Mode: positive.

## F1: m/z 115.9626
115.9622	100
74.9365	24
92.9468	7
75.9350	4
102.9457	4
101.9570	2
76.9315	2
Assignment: Reads as inorganic or metal-containing ion. This scan alone may not settle the call. Observed at 878 s.

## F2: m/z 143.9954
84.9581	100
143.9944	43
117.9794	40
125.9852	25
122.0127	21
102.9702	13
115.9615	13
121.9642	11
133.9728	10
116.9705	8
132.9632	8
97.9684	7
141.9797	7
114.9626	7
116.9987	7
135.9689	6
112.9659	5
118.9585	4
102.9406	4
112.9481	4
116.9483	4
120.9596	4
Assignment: Reads as inorganic or metal-containing ion. Observed at 883 s.

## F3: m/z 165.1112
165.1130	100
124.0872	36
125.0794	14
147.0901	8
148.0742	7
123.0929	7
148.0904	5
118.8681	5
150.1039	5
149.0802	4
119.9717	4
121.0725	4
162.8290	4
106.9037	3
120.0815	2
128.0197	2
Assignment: No annotation. Observed at 874 s.

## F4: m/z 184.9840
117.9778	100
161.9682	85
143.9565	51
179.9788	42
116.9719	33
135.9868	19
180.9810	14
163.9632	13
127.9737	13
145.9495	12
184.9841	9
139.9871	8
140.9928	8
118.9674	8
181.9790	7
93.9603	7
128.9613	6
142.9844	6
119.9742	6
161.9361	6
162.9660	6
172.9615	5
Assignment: Reads as inorganic or metal-containing ion. Observed at 878 s.

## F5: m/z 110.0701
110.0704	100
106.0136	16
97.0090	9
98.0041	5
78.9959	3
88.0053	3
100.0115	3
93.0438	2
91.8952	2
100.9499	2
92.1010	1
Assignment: Composition C5H8N3+; not identified further. This scan alone may not settle the call. Observed at 874 s.

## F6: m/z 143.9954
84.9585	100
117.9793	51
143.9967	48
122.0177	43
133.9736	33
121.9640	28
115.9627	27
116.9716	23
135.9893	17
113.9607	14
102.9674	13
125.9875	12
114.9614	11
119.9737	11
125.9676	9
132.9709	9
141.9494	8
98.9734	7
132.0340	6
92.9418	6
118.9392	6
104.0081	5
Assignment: Reads as inorganic or metal-containing ion. Observed at 884 s.

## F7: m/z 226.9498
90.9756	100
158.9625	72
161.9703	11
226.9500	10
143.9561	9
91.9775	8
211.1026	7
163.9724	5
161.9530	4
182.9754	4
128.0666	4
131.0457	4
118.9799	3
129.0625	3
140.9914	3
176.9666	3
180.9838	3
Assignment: Reads as salt cluster ion (C3HO4F3Na3+). This scan alone may not settle the call. Observed at 872 s.

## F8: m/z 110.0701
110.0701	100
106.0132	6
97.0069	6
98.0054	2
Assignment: Likely formula C5H7N3 ([M+H]+, ion C5H8N3+). Observed at 873 s.

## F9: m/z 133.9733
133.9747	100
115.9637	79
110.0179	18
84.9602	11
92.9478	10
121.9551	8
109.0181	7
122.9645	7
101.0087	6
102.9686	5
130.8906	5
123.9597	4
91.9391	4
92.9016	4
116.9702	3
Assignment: Reads as inorganic or metal-containing ion. Observed at 881 s.

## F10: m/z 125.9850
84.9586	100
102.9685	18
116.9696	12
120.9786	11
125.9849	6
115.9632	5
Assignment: Reads as inorganic or metal-containing ion. Observed at 883 s.

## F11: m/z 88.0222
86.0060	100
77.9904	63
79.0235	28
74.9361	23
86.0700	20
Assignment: Composition C3H6NS+; not identified further. This scan alone may not settle the call. Observed at 883 s.

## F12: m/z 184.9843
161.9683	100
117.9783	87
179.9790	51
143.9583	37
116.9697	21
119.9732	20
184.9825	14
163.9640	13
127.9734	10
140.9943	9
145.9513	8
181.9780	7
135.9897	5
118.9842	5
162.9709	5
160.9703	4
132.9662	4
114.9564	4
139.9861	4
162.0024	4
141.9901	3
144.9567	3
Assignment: Reads as inorganic or metal-containing ion. Observed at 881 s.

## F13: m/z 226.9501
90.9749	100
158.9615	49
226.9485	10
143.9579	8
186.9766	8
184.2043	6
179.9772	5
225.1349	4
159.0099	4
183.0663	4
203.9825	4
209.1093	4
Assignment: Reads as salt cluster ion (C3H3O6Na4+). This scan alone may not settle the call. Observed at 873 s.

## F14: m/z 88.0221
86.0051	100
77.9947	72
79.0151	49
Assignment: Composition C3H6NS+; not identified further. This scan alone may not settle the call. Observed at 881 s.

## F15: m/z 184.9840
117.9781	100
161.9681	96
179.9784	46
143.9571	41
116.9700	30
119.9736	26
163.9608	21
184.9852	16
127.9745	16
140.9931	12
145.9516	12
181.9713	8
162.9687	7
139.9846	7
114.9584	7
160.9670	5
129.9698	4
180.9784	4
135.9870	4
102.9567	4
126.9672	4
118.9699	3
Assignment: Reads as inorganic or metal-containing ion. Observed at 880 s.

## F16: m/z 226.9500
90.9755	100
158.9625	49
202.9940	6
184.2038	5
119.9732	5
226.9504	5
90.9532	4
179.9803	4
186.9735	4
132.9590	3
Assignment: Reads as salt cluster ion (C3H3O6Na4+). This scan alone may not settle the call. Observed at 875 s.

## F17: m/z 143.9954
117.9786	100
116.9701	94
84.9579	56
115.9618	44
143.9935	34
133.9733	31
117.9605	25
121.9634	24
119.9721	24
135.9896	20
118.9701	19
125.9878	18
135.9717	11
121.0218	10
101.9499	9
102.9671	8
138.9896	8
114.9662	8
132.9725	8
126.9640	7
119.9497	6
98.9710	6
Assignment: Reads as inorganic or metal-containing ion. Observed at 881 s.

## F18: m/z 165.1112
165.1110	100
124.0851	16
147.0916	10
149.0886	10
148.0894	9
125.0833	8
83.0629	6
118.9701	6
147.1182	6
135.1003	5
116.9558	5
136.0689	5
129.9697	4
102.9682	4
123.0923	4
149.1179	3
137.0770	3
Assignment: Best ion formula, uncertain: C6H14N4Na+. The call may need more than this one scan. Observed at 877 s.

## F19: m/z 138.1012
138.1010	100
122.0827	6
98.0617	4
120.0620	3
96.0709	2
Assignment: Composition C7H12N3+; not identified further. This scan alone may not settle the call. Observed at 875 s.

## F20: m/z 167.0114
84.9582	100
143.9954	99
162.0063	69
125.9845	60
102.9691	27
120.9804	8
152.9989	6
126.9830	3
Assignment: Reads as inorganic or metal-containing ion. Observed at 883 s.

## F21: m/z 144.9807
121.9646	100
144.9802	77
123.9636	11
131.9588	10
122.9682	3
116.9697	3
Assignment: Reads as inorganic or metal-containing ion. This scan alone may not settle the call. Observed at 874 s.

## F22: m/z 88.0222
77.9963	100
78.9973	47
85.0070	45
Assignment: Best ion formula, uncertain: C3H6NS+. This scan alone may not settle the call. Observed at 882 s.

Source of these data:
Sample origin: Citrus sinensis
Instrument: maXis 4G
Preparation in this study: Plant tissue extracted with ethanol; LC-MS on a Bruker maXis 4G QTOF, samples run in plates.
Run details: health: Sick; genotype: rootstock: Sour Orange; strain: Parson Brown; material: Leaf; hlb disease rating: 3.5
Project: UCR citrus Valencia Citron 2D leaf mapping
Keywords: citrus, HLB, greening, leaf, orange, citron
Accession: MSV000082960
